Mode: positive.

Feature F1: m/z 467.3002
80.0546:16;87.0457:11;89.0599:100;102.0685:36;103.0405:11;107.0714:8 = C4H11O3+
124.0802:20;133.0864:93;134.0898:10;143.0869:9;144.0758:13;146.0965:19
155.1004:28;156.0764:11;166.0908:18;175.0975:10 = C8H15O4+;177.1128:88;188.1010:10
199.1256:17;210.1172:9;211.1461:7;215.1277:18 = C11H19O4+;221.1405:28;243.1493:21
301.2466:8;345.1419:15;355.2250:8;361.2762:29;362.2833:14 = C23H38O3+•;373.2443:12
389.2686:9 = C24H37O4+ loss of C2H6O3;391.2484:8 = C23H35O5+ loss of C3H8O2;413.2678:8;431.2788:24 = C26H39O5+ loss of 2 H2O;449.2936:12;467.3040:32 = C26H43O7+ (precursor)
Best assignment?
Ion formula probably C26H43O7+. Estimated probability 0.80. It comes off at 3.7 min.

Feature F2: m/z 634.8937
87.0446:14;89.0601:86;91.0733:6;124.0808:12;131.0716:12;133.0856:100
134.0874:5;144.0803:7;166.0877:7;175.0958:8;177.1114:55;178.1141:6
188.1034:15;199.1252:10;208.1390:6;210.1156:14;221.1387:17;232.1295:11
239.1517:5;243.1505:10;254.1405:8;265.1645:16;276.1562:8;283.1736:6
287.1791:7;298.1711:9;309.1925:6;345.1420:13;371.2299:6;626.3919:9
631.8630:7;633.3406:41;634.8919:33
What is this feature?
By mass alone: 89.0601 C4H9O2+, 87.0446 C4H7O2+. Commonly read as 89.0601 (polyethylene glycol unit), though other structures fit. No formula scored well. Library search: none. It comes off at 3.6 min.

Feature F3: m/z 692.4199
80.0554:15;87.0454:12;89.0605:73 = C4H9O2+;103.0398:15 = C4H7O3+;117.0904:13 = C6H13O2+;124.0812:14
131.0710:12 = C6H11O3+;133.0867:100 = C6H13O3+;134.0903:10;146.0945:11;155.1006:11;166.0882:9
169.0914:8;175.0943:18;177.1137:81;178.1157:9;189.1080:7;199.1283:13
219.1245:7;221.1155:7;221.1392:48 = C10H21O5+;243.1518:17;265.1643:20 = C12H25O6+;266.1695:7
287.1795:15 = C22H23+;309.1897:9;327.1944:7;591.3618:7;617.8871:8;681.3998:16
681.8997:7;682.4053:9;689.3925:8;689.9160:35;690.4150:22;690.9047:18
What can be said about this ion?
Ion formula probably C34H62NO13+. A better scan would help confirm this. Estimated probability 0.83. It comes off at 3.7 min.

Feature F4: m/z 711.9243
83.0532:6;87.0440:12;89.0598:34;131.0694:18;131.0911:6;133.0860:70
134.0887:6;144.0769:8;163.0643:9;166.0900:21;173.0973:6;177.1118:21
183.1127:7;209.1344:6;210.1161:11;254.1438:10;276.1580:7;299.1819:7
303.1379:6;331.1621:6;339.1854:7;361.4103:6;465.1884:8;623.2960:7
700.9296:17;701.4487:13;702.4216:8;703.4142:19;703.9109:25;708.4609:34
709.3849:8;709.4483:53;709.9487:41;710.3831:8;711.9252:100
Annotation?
By mass alone: 144.0769 C5H10N3O2+, 133.0860 C6H13O3+, 89.0598 C4H9O2+, 87.0440 C4H7O2+. Commonly read as 133.0860 (polyethylene glycol unit), 89.0598 (polyethylene glycol unit), though other structures fit. No formula scored well. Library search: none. It comes off at 3.7 min.

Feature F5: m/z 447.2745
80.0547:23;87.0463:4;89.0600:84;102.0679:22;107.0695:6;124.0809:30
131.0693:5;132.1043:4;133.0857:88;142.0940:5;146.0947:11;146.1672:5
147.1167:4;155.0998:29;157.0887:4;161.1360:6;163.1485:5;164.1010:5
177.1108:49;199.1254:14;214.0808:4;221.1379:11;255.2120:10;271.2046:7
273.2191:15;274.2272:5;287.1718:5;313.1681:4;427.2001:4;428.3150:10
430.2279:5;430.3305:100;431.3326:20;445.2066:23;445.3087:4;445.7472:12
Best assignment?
Ion formula probably C26H39O6+. A better scan would help confirm this. It comes off at 3.7 min.

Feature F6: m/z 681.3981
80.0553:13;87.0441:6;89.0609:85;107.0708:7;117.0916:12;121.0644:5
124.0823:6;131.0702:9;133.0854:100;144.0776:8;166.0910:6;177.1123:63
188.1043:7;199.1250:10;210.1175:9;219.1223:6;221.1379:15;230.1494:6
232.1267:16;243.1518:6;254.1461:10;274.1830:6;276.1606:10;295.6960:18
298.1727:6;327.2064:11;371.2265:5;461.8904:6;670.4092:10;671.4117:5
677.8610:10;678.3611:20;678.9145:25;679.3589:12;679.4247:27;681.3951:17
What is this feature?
By mass alone: 131.0702 C6H11O3+, 117.0916 C6H13O2+, 107.0708 C4H11O3+, 87.0441 C4H7O2+. No formula scored well. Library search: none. It comes off at 3.7 min.

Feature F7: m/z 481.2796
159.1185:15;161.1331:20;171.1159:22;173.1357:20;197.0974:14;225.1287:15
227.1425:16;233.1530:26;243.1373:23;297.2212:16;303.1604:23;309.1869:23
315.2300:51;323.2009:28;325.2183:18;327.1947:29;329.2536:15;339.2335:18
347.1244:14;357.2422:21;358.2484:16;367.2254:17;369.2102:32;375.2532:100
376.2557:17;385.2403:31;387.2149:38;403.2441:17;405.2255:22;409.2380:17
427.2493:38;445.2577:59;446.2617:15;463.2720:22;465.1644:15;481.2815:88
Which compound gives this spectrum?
Ion formula probably C26H41O8+. A better scan would help confirm this. It comes off at 3.7 min.

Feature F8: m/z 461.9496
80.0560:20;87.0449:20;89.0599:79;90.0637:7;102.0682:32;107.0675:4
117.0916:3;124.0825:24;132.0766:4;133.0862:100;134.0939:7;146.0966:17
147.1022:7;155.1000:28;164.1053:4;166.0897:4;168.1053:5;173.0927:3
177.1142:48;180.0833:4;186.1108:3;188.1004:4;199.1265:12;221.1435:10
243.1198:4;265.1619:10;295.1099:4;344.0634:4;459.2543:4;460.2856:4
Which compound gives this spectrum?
By mass alone: 146.0966 C10H12N+, 133.0862 C6H13O3+, 89.0599 C4H9O2+, 87.0449 C4H7O2+. Commonly read as 133.0862 (polyethylene glycol unit), 89.0599 (polyethylene glycol unit), though other structures fit. No formula scored well. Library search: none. It comes off at 3.7 min.

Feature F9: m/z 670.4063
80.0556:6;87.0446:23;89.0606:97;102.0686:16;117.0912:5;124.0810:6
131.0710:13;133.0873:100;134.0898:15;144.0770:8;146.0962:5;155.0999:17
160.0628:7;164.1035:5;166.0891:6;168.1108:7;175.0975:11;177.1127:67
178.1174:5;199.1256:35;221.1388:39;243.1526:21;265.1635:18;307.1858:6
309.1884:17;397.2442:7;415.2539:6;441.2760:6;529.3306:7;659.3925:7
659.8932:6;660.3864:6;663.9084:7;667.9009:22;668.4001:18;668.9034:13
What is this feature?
By mass alone: 146.0962 C10H12N+, 144.0770 C5H10N3O2+, 131.0710 C6H11O3+, 117.0912 C6H13O2+, 87.0446 C4H7O2+. No formula scored well. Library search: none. It comes off at 3.7 min.

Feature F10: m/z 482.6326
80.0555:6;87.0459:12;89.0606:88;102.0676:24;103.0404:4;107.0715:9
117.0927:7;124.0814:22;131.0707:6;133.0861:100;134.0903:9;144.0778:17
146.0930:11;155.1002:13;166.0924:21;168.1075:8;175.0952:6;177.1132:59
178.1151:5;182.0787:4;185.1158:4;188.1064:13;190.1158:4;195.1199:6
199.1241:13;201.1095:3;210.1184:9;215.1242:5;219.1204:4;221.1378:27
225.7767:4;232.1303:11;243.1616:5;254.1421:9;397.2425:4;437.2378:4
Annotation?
By mass alone: 146.0930 C5H12N3O2+, 133.0861 C6H13O3+, 131.0707 C6H11O3+. Commonly read as 133.0861 (polyethylene glycol unit), though other structures fit. No formula scored well. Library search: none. It comes off at 3.8 min.

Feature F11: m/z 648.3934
80.0554:11;87.0452:16 = C4H7O2+;89.0607:69 = C4H9O2+;102.0684:11;103.0387:5 = C4H7O3+;123.0785:5
124.0809:9;131.0704:7 = C6H11O3+;133.0872:100 = C6H13O3+;135.0840:4;144.0761:5;155.0982:9
161.1360:4;166.0910:6;175.1000:7;177.1126:60 = C8H17O4+;199.1246:18;204.0851:6
219.1242:6;221.1368:33;243.1516:20;265.1646:21 = C12H25O6+;273.2161:5;276.1609:6 = C16H22NO3+
283.1781:4;287.1721:6;327.2089:4;406.2481:5;443.3169:5;482.2739:4
555.2473:6;641.8928:5;645.3473:5;645.8734:13;646.2816:6;646.3798:14
Which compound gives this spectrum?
Ion formula probably C32H58NO12+. A better scan would help confirm this. Estimated probability 0.82. It comes off at 3.7 min.

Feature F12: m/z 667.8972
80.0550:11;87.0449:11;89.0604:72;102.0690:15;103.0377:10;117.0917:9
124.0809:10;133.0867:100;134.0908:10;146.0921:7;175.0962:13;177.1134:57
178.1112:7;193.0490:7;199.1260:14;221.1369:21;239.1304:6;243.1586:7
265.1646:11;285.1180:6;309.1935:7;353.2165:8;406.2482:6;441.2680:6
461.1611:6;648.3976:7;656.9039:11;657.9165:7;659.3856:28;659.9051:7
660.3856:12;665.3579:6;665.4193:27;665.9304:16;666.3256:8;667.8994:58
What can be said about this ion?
By mass alone: 133.0867 C6H13O3+, 117.0917 C6H13O2+, 89.0604 C4H9O2+. Commonly read as 133.0867 (polyethylene glycol unit), 89.0604 (polyethylene glycol unit), though other structures fit. No formula scored well. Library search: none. It comes off at 3.7 min.

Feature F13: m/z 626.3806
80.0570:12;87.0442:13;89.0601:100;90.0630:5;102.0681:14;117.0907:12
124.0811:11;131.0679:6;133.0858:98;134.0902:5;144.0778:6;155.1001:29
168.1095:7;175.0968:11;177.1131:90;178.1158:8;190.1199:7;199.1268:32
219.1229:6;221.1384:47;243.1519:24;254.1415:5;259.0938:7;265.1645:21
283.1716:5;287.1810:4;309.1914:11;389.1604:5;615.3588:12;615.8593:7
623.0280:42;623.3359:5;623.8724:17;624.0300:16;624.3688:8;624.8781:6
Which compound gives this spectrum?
By mass alone: 89.0601 C4H9O2+, 87.0442 C4H7O2+. Commonly read as 89.0601 (polyethylene glycol unit), though other structures fit. No formula scored well. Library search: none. It comes off at 3.6 min.

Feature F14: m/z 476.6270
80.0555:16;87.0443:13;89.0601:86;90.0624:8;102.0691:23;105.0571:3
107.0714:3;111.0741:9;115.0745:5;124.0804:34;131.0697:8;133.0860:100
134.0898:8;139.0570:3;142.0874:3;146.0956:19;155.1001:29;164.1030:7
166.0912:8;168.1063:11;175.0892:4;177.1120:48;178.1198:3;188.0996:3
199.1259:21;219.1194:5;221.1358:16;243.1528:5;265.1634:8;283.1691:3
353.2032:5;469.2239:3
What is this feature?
By mass alone: 133.0860 C6H13O3+, 89.0601 C4H9O2+, 87.0443 C4H7O2+. Commonly read as 133.0860 (polyethylene glycol unit), 89.0601 (polyethylene glycol unit), though other structures fit. No formula scored well. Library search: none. It comes off at 3.8 min.

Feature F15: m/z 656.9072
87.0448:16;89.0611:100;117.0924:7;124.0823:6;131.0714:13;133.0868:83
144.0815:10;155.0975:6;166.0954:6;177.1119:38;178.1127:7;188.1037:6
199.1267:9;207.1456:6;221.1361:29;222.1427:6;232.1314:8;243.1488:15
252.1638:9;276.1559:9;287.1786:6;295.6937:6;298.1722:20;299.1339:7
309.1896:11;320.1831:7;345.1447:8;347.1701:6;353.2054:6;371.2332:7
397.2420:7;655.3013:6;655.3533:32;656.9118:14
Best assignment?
By mass alone: 144.0815 C10H10N+, 133.0868 C6H13O3+, 87.0448 C4H7O2+. Commonly read as 133.0868 (polyethylene glycol unit), though other structures fit. No formula scored well. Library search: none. It comes off at 3.7 min.

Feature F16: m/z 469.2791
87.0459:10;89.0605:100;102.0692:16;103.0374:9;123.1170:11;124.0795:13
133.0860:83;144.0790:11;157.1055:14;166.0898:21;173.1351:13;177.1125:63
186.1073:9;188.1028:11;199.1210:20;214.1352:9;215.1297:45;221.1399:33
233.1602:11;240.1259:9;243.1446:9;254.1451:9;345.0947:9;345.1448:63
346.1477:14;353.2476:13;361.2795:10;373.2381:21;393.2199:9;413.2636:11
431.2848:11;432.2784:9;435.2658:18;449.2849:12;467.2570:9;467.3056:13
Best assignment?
Ion formula probably C25H41O8+. It comes off at 3.8 min.

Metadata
Organism: Homo sapiens
Acquired on: maXis impact HD
Study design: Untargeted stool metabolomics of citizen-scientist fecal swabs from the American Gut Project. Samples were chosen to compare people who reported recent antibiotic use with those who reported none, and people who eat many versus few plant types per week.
Material: stool (fecal swab)
Method: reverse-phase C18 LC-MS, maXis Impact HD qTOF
Extract: 90% ethanol-water
Data set: American Gut Phase 1 - Metabolomics
Tags: human, stool, fecal, metabolome
